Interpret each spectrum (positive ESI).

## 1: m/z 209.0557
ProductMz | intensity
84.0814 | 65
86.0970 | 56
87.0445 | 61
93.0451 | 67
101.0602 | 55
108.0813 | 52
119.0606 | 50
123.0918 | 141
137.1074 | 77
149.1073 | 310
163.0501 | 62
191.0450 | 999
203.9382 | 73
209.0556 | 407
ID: Tentative composition C9H9N2O4+. RT 36 s.
Fragment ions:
93.0451: C5H5N2+
119.0606: C7H7N2+ (C2H2O4 lost)
163.0501: C8H7N2O2+ (CH2O2 lost)
191.0450: C9H7N2O3+ (H2O lost)
209.0556: C9H9N2O4+ (precursor)

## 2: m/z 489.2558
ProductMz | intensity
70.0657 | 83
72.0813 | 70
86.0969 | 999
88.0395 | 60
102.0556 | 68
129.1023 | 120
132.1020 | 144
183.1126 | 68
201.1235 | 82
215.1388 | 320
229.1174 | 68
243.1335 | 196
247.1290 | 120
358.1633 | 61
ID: Likely formula C21H36N4O9 ([M+H]+, ion C21H37N4O9+). RT 149 s.
Fragment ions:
70.0657: C4H8N+
72.0813: C4H10N+
86.0969: C5H12N+
88.0395: C3H6NO2+
102.0556: C4H8NO2+
129.1023: C6H13N2O+
132.1020: C6H14NO2+
183.1126: C9H15N2O2+
201.1235: C9H17N2O3+
215.1388: C10H19N2O3+
243.1335: C11H19N2O4+
247.1290: C10H19N2O5+

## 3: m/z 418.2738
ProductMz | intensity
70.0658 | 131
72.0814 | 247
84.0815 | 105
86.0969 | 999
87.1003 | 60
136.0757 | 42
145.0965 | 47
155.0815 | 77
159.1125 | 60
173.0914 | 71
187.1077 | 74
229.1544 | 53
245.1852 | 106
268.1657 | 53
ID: Likely formula C19H36N4O6 ([M+H]+, ion C19H37N4O6+). The selected precursor is its M+1 isotope peak. RT 165 s.

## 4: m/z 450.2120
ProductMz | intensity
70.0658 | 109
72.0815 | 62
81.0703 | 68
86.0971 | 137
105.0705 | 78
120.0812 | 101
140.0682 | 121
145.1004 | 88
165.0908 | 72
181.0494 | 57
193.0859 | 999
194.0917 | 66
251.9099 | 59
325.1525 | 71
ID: Tentative composition C23H32NO8+. RT 216 s.
Fragment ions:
81.0703: C6H9+
105.0705: C8H9+
165.0908: C10H13O2+
181.0494: C9H9O4+
193.0859: C11H13O3+

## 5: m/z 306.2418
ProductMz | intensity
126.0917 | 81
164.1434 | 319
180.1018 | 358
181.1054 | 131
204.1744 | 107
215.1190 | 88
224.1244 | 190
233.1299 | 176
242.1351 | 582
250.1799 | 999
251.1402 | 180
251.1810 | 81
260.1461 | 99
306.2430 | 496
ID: Tentative composition C19H32NO2+. RT 270 s.
Fragment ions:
126.0917: C7H12NO+
164.1434: C11H18N+
180.1018: C10H14NO2+
204.1744: C14H22N+
250.1799: C15H24NO2+ (C4H8 lost)
306.2430: C19H32NO2+ (precursor)

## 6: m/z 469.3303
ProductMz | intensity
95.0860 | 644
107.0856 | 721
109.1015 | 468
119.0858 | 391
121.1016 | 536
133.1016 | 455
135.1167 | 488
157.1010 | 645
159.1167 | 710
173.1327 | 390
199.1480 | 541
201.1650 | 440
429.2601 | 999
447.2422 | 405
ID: Likely formula C30H44O4 ([M+H]+, ion C30H45O4+). Class: Prenol lipids. RT 301 s.
Fragment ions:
95.0860: C7H11+
107.0856: C8H11+
109.1015: C8H13+
119.0858: C9H11+
121.1016: C9H13+
133.1016: C10H13+
135.1167: C10H15+
157.1010: C12H13+
159.1167: C12H15+
173.1327: C13H17+
199.1480: C15H19+
201.1650: C15H21+

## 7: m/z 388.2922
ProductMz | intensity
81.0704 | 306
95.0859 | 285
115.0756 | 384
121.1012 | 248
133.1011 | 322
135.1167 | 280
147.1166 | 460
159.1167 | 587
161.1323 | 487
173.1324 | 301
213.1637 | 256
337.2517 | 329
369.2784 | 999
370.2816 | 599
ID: Neutral losses: H2O to 370.2816. Fragments with one fitting formula: 173.1324 C13H17+, 161.1323 C12H17+, 159.1167 C12H15+, 147.1166 C11H15+, 135.1167 C10H15+, 133.1011 C10H13+, 121.1012 C9H13+, 115.0756 C6H11O2+, 95.0859 C7H11+, 81.0704 C6H9+. No confident formula. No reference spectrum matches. RT 317 s.

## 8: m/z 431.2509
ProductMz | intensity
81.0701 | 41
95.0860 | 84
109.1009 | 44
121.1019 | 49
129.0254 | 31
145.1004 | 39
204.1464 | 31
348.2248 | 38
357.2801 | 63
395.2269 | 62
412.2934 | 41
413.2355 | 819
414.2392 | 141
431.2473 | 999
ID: Fragments with one fitting formula: 121.1019 C9H13+, 109.1009 C8H13+, 95.0860 C7H11+. No confident formula. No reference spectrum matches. RT 347 s.

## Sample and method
Source: Rattus norvegicus
Acquired on: Q Exactive
Sample metadata: latitude and longitude as deposited: 42.06 N, 87.67 W; strain: Sprague Dawley; treatment: prebiotic diet (GOS and polydextrose); extract: methanol-water methanol-water (1:1); time: time point 3; method: C18 reverse phase, positive mode, Q Exactive; material: feces; sleep: sleep deprivation
Data set: ONR Primary - Stool and Plasma
MassIVE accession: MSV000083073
